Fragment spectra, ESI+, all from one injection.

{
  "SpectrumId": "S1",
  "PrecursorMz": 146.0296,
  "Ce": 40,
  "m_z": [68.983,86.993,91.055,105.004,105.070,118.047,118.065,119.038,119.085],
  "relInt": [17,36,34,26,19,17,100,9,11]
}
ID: Reads as magnesium adduct ion (MgC3H8NO4+). Confidence 0.62. Retention 3.0 min.

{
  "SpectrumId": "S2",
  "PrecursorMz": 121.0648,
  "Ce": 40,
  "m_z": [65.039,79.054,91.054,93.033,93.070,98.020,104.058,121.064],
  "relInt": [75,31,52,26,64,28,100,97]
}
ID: The ion is C8H9O+. Confidence 0.99. The spectrum may be mixed. Retention 3.0 min.
Assigned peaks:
121.064: C8H9O+ (precursor)
93.070: C7H9+ (CO lost)
93.033: C6H5O+ (C2H4 lost)
91.054: C7H7+ (CH2O lost)
79.054: C6H7+ (C2H2O lost)
65.039: C5H5+ (C3H4O lost)

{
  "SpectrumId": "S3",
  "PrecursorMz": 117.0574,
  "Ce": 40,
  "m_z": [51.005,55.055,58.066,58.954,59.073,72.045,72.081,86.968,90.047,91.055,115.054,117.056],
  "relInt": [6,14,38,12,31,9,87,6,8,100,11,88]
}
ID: No formula scored well. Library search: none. The spectrum may be mixed. Retention 3.0 min.

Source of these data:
Source: Homo sapiens
MS platform: Thermo Q Exactive HF-X Orbitrap
Material: gastric cancer cells
Method: positive ion mode
Strain: SNU-668 Erastin-resistant
Genotype: non-targeting control shRNA
This injection: chromatography: Reversed phase; ACQUITY UPLC HSS T3 (100 x 2.1 mm, 1.8 µm); treatment: Control
Project: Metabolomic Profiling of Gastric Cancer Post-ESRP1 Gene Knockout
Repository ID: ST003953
